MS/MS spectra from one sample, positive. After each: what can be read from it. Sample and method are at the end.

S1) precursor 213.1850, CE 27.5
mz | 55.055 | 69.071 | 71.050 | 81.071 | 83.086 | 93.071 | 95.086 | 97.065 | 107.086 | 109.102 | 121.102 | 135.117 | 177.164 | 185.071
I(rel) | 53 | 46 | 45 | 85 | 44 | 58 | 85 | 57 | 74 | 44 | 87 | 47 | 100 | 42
annotation | C4H7+ | C5H9+ | C4H7O+ | C6H9+ | C6H11+ | C7H9+ | C7H11+ | C6H9O+ | C8H11+ | C8H13+ | - | C10H15+ (loss of C3H10O2) | C13H21+ (loss of 2 H2O) | -
Identity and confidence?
Ion C13H25O2+, likely [M+H]+ of C13H24O2; structure open. Estimated probability 0.87.

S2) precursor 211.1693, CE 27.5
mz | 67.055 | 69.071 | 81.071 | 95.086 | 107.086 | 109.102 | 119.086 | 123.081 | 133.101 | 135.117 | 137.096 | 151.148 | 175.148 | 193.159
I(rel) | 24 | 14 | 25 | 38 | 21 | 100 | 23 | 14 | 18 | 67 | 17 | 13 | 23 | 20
annotation | C5H7+ | C5H9+ | C6H9+ | C7H11+ | C8H11+ | C8H13+ | - | C8H11O+ (loss of C5H12O) | C10H13+ (loss of C3H10O2) | C10H15+ (loss of C3H8O2) | C9H13O+ (loss of C4H10O) | C11H19+ (loss of C2H4O2) | C13H19+ (loss of 2 H2O) | C13H21O+ (loss of H2O)
Best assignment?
Ion C13H23O2+, likely [M+H]+ of C13H22O2; structure open. Estimated probability 0.83.

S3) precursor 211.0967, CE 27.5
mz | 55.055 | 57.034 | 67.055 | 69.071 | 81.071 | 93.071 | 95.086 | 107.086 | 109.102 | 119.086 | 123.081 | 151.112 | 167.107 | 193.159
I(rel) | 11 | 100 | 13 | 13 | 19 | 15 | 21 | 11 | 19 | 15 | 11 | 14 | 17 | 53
annotation | C4H7+ | C3H5O+ | C5H7+ | C5H9+ | C6H9+ | C7H9+ | C7H11+ | C8H11+ | C8H13+ | C9H11+ (loss of C2H4O4) | C8H11O+ (loss of C3H4O3) | - | C10H15O2+ (loss of CO2) | -
Best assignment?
Ion C11H15O4+, likely [M+H]+ of C11H14O4; structure open. Estimated probability 0.86.

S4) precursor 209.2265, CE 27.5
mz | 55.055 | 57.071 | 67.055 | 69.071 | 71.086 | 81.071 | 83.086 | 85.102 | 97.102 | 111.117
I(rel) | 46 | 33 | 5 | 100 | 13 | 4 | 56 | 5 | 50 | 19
annotation | C4H7+ | C4H9+ | C5H7+ | C5H9+ | C5H11+ | - | C6H11+ | C6H13+ | C7H13+ | C8H15+ (loss of C7H14)
What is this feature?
Tentative composition C15H29+. The call may need more than this one scan. Estimated probability 0.82.

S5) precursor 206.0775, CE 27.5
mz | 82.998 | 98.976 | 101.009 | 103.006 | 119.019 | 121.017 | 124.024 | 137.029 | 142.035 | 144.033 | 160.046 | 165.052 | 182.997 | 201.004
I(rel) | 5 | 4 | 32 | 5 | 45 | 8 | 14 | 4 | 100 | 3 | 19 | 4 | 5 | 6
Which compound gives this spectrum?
Probably not a sample metabolite as such: magnesium adduct ion, MgC8H12N3O2+. Estimated probability 0.63.

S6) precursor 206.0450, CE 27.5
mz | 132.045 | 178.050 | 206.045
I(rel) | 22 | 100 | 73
annotation | C8H6NO+ (loss of C2H2O3) | C9H8NO3+ (loss of CO) | precursor
Annotation?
Tentatively xanthurenic acid, O=C(O)c1cc(O)c2cccc(O)c2n1 (C10H7NO4, [M+H]+). Estimated probability 0.67.
Possible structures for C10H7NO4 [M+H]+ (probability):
- xanthurenic acid, O=C(O)c1cc(O)c2cccc(O)c2n1 (0.67)
- something else (0.33)

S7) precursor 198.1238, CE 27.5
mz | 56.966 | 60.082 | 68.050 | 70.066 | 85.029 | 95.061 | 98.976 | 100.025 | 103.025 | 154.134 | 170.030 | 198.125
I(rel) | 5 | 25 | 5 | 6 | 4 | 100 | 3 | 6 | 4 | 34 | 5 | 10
annotation | - | C3H10N+ | C4H6N+ | C4H8N+ | C4H5O2+ | C5H7N2+ | - | - | - | C8H16N3+ (loss of CO2) | - | precursor
Best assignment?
Tentatively Hercynine, C[N+](C)(C)C(Cc1cnc[nH]1)C(=O)[O-] (C9H15N3O2, [M+H]+). Estimated probability 0.67.
Possible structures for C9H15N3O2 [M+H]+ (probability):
- Hercynine, C[N+](C)(C)C(Cc1cnc[nH]1)C(=O)[O-] (0.67)
- something else (0.33)

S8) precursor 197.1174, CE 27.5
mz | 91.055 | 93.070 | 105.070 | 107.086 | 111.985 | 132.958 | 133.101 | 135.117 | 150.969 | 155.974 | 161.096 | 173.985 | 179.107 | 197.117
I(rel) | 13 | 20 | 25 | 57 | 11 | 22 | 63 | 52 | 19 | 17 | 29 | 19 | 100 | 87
annotation | C7H7+ | C7H9+ | C8H9+ (loss of C3H8O3) | C8H11+ (loss of C3H6O3) | - | - | C10H13+ (loss of CH2O2 + H2O) | C10H15+ (loss of CH2O3) | - | - | C11H13O+ (loss of 2 H2O) | - | C11H15O2+ (loss of H2O) | precursor
What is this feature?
Likely Loliolide, CC1(C)CC(O)CC2(C)OC(=O)C=C12 (C11H16O3, [M+H]+). Estimated probability 0.82.
Possible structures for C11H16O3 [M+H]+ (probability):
- Loliolide, CC1(C)CC(O)CC2(C)OC(=O)C=C12 (0.82)
- something else (0.18)

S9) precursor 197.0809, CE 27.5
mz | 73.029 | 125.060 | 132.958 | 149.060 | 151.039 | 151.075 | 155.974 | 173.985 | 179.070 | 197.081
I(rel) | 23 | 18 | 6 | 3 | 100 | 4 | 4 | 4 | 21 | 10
annotation | C3H5O2+ | C7H9O2+ (loss of C3H4O2) | - | - | C8H7O3+ (loss of C2H6O) | - | - | - | C10H11O3+ (loss of H2O) | precursor
What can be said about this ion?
Tentatively beta-Hydroxypropiovanillone, COc1cc(C(=O)CCO)ccc1O (C10H12O4, [M+H]+). Estimated probability 0.62.
Possible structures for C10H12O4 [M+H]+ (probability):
- beta-Hydroxypropiovanillone, COc1cc(C(=O)CCO)ccc1O (0.62)
- something else (0.38)

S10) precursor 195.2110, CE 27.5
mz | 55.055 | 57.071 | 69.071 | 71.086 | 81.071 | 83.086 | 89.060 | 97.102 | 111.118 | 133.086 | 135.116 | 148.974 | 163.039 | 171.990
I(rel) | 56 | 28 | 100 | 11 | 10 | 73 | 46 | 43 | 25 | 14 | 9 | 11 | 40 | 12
annotation | C4H7+ | C4H9+ | C5H9+ | C5H11+ | C6H9+ | C6H11+ | - | C7H13+ (loss of C7H14) | C8H15+ (loss of C6H12) | - | - | - | - | -
What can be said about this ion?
Tentative composition C14H27+. The call may need more than this one scan. Estimated probability 0.84.
Possible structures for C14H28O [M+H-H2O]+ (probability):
- Tetradecanal, CCCCCCCCCCCCCC=O (0.28)
- tetradec-4-en-2-ol, CCCCCCCCCC=CCC(C)O (0.12)
- tetradec-5-en-4-ol, CCCCCCCCC=CC(O)CCC (0.04)
- something else (0.56)

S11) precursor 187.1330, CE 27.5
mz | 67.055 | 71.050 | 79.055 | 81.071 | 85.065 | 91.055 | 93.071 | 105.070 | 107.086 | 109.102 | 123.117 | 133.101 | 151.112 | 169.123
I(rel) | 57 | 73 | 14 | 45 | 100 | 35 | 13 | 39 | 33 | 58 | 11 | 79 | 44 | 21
annotation | C5H7+ | C4H7O+ | C6H7+ | C6H9+ | C5H9O+ | C7H7+ (loss of C3H12O3) | C7H9+ (loss of C3H10O3) | C8H9+ (loss of C2H10O3) | C8H11+ (loss of C2H8O3) | C8H13+ (loss of C2H6O3) | C9H15+ (loss of CH2O2 + H2O) | C10H13+ (loss of 3 H2O) | C10H15O+ (loss of 2 H2O) | C10H17O2+ (loss of H2O)
Best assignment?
Ion C10H19O3+, likely [M+H]+ of C10H18O3; structure open. Estimated probability 0.83.

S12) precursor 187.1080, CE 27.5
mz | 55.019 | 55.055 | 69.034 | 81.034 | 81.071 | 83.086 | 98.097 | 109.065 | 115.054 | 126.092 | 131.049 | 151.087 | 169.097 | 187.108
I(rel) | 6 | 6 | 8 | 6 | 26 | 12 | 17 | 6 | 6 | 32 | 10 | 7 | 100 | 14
annotation | C3H3O+ | C4H7+ | C4H5O+ | C5H5O+ | C6H9+ | C6H11+ | C6H12N+ (loss of C2H3NO3) | C7H9O+ (loss of CH6N2O2) | - | C7H12NO+ (loss of CH3NO2) | - | C8H11N2O+ (loss of 2 H2O) | C8H13N2O2+ (loss of H2O) | precursor
What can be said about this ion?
Ion C8H15N2O3+, likely [M+H]+ of C8H14N2O3; structure open. Estimated probability 0.88.
Possible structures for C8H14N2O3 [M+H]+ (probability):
- 4-(5-methyl-2-oxoimidazolidin-4-yl)butanoic acid, CC1NC(=O)NC1CCCC(=O)O (0.28)
- something else (0.72)

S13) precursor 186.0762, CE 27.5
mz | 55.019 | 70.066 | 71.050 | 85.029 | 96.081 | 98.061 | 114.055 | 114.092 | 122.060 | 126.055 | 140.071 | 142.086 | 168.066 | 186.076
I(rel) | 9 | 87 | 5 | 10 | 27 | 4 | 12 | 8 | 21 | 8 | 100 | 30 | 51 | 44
annotation | C3H3O+ | C4H8N+ | C4H7O+ | C4H5O2+ | C6H10N+ (loss of C2H2O4) | - | C5H8NO2+ (loss of C3H4O2) | C6H12NO+ (loss of C2O3) | C7H8NO+ (loss of CH2O2 + H2O) | C6H8NO2+ (loss of C2H4O2) | C7H10NO2+ (loss of CH2O2) | C7H12NO2+ (loss of CO2) | C8H10NO3+ (loss of H2O) | precursor
Best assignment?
Ion C8H12NO4+, likely [M+H]+ of C8H11NO4; structure open. Likely class: Carboxylic acids and derivatives. Estimated probability 0.88.

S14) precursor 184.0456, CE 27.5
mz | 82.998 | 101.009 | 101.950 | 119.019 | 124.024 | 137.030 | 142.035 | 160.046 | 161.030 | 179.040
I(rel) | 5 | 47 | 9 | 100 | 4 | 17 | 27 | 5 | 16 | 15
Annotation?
Probably not a sample metabolite as such: magnesium adduct ion, MgC6H10NO4+. Estimated probability 0.63.

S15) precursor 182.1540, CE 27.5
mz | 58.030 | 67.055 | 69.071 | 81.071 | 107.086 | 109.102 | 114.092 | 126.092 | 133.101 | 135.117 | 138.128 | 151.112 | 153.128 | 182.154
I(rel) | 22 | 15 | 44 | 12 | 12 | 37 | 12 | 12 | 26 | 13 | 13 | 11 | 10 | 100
annotation | C2H4NO+ | C5H7+ | C5H9+ | C6H9+ | C8H11+ (loss of C3H9NO) | C8H13+ (loss of C3H7NO) | C6H12NO+ (loss of C5H8) | C7H12NO+ (loss of C4H8) | C10H13+ (loss of CH7NO) | C10H15+ (loss of CH5NO) | C9H16N+ (loss of C2H4O) | C10H15O+ (loss of CH5N) | C10H17O+ (loss of CH3N) | precursor
What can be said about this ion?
Ion C11H20NO+, likely [M+H]+ of C11H19NO; structure open. Estimated probability 0.84.

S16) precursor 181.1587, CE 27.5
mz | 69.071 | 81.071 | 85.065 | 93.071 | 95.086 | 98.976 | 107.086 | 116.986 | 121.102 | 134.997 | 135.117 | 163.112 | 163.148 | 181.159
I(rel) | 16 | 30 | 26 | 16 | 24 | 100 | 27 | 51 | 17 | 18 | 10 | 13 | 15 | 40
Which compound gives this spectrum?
The ion is C12H21O+.

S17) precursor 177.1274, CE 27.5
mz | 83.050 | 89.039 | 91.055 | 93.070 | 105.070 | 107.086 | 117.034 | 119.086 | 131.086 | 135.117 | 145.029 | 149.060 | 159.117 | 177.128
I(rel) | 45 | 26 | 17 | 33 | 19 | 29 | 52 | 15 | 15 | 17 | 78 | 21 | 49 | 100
annotation | C5H7O+ (loss of C7H10) | C7H5+ (loss of C5H12O) | C7H7+ (loss of C5H10O) | C7H9+ (loss of C5H8O) | C8H9+ (loss of C4H8O) | C8H11+ (loss of C4H6O) | - | C9H11+ (loss of C3H6O) | C10H11+ (loss of C2H6O) | C10H15+ (loss of C2H2O) | - | - | C12H15+ (loss of H2O) | precursor
Annotation?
The ion is C12H17O+. Estimated probability 1.00.

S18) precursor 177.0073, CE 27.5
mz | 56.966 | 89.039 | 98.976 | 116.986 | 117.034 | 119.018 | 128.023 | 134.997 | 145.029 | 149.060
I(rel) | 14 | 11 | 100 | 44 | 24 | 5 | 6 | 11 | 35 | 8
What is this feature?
Probably not a sample metabolite as such: calcium adduct ion, CaC4H9O5+. Estimated probability 0.76.

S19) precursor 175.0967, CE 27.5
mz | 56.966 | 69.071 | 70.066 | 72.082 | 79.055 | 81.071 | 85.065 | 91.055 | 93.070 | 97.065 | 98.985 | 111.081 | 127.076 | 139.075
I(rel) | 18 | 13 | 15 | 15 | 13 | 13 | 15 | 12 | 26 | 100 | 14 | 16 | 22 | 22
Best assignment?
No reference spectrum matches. No formula scored well. Mass differences fit 2 H2O to 139.075, CH2O2 + H2O to 111.081. By mass alone: 127.076 C7H11O2+, 111.081 C7H11O+, 97.065 C6H9O+, 85.065 C5H9O+.

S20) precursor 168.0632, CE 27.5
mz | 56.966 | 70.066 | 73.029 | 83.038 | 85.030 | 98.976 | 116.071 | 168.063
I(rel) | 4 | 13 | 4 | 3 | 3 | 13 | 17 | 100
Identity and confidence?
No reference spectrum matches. No formula scored well. By mass alone: 116.071 C5H10NO2+, 73.029 C3H5O2+, 70.066 C4H8N+.

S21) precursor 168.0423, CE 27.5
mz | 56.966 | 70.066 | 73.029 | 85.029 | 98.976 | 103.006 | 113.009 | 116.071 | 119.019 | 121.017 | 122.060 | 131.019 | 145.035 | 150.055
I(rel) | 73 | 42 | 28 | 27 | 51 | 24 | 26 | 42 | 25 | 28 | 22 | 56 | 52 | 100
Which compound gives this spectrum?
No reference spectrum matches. No formula scored well. Mass differences fit H3PO4 to 70.066. By mass alone: 116.071 C5H10NO2+, 85.029 C4H5O2+.

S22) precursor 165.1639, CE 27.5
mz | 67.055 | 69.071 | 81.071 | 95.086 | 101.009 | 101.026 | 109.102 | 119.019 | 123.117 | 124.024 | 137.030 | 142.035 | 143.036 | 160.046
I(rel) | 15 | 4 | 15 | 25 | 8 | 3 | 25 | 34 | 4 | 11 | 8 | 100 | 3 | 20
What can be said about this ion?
Tentative composition C12H21+. Some main peaks are unassigned, so the spectrum may be mixed.

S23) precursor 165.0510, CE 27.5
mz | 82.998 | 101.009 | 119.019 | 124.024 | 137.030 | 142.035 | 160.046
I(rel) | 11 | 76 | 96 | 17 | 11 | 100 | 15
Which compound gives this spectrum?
Probably not a sample metabolite as such: magnesium adduct ion, MgC6H9N2O2+. Estimated probability 0.94.

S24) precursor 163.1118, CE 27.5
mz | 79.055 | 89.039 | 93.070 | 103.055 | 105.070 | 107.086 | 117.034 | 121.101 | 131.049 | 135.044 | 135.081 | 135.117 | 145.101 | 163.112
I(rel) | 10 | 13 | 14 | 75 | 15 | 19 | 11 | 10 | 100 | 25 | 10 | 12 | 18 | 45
annotation | C6H7+ (loss of C5H8O) | C7H5+ (loss of C4H10O) | C7H9+ (loss of C4H6O) | C8H7+ (loss of C3H8O) | C8H9+ (loss of C3H6O) | C8H11+ (loss of C3H4O) | - | C9H13+ (loss of C2H2O) | - | - | C9H11O+ (loss of C2H4) | C10H15+ (loss of CO) | C11H13+ (loss of H2O) | precursor
Which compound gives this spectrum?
The ion is C11H15O+. Estimated probability 1.00.
Possible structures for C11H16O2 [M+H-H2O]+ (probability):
- Dihydroactinidiolide, CC1(C)CCCC2(C)OC(=O)C=C12 (0.04)
- 3-hydroxy-3,7-dimethyl-2,3a,4,7a-tetrahydro-1H-inden-5-one, CC1=CC(=O)CC2C1CCC2(C)O (0.04)
- CCC(O)C=CC=CC=CC(C)=O (in silico) (0.03)
- something else (0.89)

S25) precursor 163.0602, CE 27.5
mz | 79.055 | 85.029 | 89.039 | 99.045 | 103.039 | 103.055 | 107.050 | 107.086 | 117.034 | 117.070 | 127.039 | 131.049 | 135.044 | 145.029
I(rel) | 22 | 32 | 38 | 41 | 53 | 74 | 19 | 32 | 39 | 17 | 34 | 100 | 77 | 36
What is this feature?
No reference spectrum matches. No formula scored well. Mass differences fit 2 H2O to 127.039, C2H4O2 to 103.039, CH2O2 + H2O to 99.045. By mass alone: 103.039 C4H7O3+, 99.045 C5H7O2+, 85.029 C4H5O2+, 79.055 C6H7+.

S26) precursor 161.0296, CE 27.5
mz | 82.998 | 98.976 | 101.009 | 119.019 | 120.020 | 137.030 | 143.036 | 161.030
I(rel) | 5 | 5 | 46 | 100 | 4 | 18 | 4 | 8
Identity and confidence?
Probably not a sample metabolite as such: magnesium adduct ion, MgC4H9O5+. Estimated probability 0.83.

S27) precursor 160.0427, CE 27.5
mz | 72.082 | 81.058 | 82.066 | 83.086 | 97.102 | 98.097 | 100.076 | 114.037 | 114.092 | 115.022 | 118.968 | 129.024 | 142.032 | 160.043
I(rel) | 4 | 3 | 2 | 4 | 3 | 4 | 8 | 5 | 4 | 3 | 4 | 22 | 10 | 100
annotation | C4H10N+ (loss of C2O2S) | - | C5H8N+ (loss of CH2O2S) | - | - | - | C5H10NO+ (loss of COS) | C5H8NS+ (loss of CH2O2) | - | C5H7OS+ (loss of CH3NO) | - | - | C6H8NOS+ (loss of H2O) | precursor
Identity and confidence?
Ion C6H10NO2S+, likely [M+H]+ of C6H9NO2S; structure open. Estimated probability 0.82.

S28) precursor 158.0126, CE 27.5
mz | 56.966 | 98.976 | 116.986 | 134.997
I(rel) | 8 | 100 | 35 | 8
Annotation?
Probably not a sample metabolite as such: calcium adduct ion, CaC4H8NO3+. Estimated probability 0.91.

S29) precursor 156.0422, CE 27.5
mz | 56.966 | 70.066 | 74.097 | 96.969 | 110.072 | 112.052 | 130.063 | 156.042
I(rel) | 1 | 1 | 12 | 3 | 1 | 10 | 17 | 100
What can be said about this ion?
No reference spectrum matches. No formula scored well. Mass differences fit CO2 to 112.052, C3H9N to 96.969.

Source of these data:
Source given for the study: Melia azedarach
Mass spectrometer: Q Exactive
Data set: Reference metabolome of Melia azedarach, several tissues, redundant spectra removed
